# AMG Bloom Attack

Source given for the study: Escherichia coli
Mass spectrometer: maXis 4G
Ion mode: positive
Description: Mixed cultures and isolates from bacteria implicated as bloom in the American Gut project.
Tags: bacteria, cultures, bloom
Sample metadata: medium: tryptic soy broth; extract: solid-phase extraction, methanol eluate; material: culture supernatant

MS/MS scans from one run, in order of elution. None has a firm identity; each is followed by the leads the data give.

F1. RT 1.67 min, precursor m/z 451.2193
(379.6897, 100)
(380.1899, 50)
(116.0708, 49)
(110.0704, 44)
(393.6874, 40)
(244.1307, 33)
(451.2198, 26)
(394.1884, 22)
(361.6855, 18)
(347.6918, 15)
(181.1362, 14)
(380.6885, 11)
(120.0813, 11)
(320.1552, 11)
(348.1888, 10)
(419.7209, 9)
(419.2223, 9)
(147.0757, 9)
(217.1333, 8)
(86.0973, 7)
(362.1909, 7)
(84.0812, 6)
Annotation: Fragments with one fitting formula: 120.0813 C8H10N+, 116.0708 C5H10NO2+, 86.0973 C5H12N+, 84.0812 C5H10N+.

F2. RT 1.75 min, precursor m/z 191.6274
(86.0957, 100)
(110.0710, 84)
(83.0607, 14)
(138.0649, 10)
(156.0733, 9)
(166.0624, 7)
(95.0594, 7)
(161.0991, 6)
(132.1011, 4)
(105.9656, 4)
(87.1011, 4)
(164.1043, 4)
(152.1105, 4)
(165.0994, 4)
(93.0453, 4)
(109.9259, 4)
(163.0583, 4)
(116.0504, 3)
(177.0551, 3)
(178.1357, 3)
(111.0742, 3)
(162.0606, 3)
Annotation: Unassigned.

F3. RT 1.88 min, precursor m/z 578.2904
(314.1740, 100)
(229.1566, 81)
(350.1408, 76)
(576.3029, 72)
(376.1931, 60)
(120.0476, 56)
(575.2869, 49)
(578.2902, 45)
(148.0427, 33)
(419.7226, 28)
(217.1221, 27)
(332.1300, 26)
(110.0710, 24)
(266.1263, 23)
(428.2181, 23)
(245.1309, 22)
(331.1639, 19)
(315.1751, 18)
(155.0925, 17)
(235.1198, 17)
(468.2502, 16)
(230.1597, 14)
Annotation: Likely formula C24H43N5O9S ([M+H]+, ion C24H44N5O9S+). Confidence 0.84.
Ranked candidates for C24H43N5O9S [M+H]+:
  CC(C)CC(NC(=O)C1CCCN1C(=O)C(CCS(C)=O)NC(=O)C(NC(=O)C(N)C(C)O)C(C)O)C(=O)O (in silico): 0.07
  CCC(C)C(NC(=O)C1CCCN1C(=O)C(CCS(C)=O)NC(=O)C(NC(=O)C(N)C(C)O)C(C)O)C(=O)O (in silico): 0.03
  not listed: 0.90

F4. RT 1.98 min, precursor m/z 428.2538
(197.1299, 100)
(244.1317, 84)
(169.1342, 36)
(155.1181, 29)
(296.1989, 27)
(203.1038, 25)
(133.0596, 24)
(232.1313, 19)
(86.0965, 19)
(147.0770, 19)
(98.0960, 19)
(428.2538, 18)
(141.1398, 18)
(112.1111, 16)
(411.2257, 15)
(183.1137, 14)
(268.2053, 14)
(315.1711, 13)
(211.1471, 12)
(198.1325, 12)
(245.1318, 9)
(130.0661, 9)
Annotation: Likely formula C19H33N5O6 ([M+H]+, ion C19H34N5O6+). Confidence 0.80.

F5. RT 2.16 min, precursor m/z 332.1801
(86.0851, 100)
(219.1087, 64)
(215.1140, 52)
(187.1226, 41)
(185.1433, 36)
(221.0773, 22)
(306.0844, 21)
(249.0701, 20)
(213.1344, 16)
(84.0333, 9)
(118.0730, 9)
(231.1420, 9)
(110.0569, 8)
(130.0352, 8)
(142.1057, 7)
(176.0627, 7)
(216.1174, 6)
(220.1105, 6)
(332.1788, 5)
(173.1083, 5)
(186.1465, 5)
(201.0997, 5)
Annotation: Tentative formulas, best first: C14H26N3O6+ (66% of fragment height).

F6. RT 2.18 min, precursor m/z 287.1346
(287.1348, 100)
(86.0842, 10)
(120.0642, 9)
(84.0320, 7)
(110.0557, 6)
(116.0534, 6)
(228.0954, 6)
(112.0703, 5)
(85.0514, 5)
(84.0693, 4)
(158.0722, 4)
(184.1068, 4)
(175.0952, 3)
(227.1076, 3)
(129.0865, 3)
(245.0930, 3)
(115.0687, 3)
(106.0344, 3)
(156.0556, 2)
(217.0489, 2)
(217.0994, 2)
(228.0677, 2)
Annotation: Tentative formulas, best first: C11H19N4O5+ (61% of fragment height). Fragments with one fitting formula: 120.0642 C4H10NO3+.

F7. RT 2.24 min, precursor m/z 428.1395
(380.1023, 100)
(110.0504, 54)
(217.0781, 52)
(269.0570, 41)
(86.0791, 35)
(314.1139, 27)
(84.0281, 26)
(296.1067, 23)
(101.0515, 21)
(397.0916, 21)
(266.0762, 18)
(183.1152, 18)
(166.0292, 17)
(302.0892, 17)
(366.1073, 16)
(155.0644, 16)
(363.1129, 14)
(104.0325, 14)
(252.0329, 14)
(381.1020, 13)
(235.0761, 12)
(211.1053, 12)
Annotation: Precursor loses C12H20O10 to 104.0325. Fragments with one fitting formula: 104.0325 C3H6NO3+.

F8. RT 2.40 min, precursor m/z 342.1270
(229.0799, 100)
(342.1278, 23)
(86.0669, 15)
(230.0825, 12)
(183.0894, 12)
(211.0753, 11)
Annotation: Tentative formulas, best first: C16H19F3N3S+ (88% of fragment height).

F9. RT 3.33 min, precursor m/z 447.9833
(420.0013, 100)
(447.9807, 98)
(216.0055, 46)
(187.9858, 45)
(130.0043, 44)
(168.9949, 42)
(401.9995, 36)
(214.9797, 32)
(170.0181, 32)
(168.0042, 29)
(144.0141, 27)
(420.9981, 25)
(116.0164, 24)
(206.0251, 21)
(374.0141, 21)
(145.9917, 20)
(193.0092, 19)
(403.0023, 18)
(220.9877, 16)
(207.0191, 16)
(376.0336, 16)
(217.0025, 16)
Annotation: Likely metal adduct ion. Confidence 0.59.

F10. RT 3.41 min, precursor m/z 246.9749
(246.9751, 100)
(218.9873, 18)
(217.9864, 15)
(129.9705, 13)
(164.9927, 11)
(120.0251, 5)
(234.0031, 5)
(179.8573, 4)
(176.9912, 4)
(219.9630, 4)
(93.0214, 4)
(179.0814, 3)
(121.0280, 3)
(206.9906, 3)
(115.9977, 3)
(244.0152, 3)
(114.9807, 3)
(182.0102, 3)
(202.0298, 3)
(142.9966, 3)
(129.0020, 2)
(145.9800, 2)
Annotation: Precursor loses HCN to 219.9630. Fragments with one fitting formula: 142.9966 C5H3O5+.

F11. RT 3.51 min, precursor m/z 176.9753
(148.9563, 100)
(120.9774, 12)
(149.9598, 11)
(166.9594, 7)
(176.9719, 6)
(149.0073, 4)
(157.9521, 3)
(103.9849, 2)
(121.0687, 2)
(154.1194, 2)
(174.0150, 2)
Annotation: Likely inorganic or metal-containing ion. Confidence 0.80.

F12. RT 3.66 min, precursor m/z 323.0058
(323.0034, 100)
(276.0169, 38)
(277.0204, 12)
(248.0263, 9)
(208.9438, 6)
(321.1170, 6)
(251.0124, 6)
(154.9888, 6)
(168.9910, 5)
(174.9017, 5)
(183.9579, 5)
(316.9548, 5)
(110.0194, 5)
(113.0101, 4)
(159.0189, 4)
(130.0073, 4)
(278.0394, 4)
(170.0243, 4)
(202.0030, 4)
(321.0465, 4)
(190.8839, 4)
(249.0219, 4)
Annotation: Tentative formulas, best first: C7H13N2NaO7PS+ (74% of fragment height).

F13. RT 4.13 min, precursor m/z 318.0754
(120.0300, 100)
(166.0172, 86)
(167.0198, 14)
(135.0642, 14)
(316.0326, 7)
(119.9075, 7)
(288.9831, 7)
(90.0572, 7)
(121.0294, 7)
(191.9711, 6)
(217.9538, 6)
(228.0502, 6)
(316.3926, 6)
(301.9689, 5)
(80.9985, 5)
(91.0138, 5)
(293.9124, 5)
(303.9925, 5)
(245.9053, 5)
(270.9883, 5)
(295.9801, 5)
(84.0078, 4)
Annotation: Tentative formulas, best first: C11H16N3O6S+ (59% of fragment height).

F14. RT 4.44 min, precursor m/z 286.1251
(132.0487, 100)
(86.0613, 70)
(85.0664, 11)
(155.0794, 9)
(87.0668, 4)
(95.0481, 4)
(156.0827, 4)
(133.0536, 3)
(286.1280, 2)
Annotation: Tentative formulas, best first: C17H20NOS+ (65% of fragment height). The first would be C17H19NOS as [M+H]+. Fragments with one fitting formula: 86.0613 C4H8NO+.

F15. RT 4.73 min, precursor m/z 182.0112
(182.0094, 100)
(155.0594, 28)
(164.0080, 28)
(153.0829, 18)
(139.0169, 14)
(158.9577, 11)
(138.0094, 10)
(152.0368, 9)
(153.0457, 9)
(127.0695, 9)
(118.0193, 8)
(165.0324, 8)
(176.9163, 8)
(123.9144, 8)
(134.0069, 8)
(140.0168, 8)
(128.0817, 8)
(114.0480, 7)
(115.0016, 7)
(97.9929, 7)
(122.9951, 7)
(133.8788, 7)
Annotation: Precursor loses CH4S to 134.0069.

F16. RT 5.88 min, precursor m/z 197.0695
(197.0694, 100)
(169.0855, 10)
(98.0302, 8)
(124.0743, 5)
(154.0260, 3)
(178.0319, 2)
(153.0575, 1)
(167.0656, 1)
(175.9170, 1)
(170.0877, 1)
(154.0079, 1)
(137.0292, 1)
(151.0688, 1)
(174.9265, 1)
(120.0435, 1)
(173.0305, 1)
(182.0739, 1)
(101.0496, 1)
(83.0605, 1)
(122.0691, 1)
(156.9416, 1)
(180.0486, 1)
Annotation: Fragments with one fitting formula: 83.0605 C4H7N2+.

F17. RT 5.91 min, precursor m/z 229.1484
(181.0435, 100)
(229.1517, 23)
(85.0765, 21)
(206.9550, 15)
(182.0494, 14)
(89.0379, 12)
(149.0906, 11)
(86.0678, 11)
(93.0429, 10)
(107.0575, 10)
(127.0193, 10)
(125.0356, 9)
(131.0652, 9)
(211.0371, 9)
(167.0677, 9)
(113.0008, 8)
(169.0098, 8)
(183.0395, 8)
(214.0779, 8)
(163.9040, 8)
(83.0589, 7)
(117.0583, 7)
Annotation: Fragments with one fitting formula: 149.0906 C5H13N2O3+, 85.0765 C4H9N2+.

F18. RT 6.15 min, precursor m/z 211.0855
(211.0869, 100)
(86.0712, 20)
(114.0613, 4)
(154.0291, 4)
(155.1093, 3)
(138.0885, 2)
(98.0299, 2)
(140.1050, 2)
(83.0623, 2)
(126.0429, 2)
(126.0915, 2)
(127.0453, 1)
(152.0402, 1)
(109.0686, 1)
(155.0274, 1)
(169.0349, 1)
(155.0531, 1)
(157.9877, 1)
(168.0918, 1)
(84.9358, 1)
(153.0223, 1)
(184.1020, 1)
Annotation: Tentative formulas, best first: C13H11N2O+ (22% of fragment height).

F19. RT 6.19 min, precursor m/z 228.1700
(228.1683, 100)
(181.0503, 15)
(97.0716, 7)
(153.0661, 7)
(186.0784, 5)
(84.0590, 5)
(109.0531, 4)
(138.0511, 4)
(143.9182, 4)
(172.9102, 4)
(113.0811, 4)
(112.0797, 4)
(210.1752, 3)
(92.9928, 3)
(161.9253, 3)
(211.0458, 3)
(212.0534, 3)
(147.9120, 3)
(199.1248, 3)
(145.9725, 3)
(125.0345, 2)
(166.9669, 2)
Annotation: Ion formula probably C11H22N3O2+. This ion alone may not settle the call.

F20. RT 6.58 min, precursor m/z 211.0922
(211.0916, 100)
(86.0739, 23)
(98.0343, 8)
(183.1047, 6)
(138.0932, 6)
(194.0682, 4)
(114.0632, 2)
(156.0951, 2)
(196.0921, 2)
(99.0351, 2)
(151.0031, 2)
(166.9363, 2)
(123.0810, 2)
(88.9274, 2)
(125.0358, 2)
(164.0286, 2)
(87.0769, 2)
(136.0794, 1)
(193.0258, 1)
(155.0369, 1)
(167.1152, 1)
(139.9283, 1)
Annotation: No confident match or formula.

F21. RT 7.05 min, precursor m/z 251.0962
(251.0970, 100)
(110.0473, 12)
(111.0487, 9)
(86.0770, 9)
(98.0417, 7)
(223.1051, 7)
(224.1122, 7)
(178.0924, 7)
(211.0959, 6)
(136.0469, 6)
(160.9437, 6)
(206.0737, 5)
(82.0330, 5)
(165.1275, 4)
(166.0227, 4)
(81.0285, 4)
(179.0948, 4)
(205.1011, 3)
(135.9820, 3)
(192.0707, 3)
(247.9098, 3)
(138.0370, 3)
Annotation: Precursor loses CH3NO to 206.0737.

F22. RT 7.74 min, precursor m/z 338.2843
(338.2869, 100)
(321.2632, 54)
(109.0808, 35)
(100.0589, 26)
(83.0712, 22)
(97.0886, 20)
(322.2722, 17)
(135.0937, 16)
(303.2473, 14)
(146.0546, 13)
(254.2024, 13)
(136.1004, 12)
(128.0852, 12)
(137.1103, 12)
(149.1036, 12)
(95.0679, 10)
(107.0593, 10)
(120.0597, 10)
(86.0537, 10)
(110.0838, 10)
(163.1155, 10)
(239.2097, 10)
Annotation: Precursor loses H2O + NH3 to 303.2473.
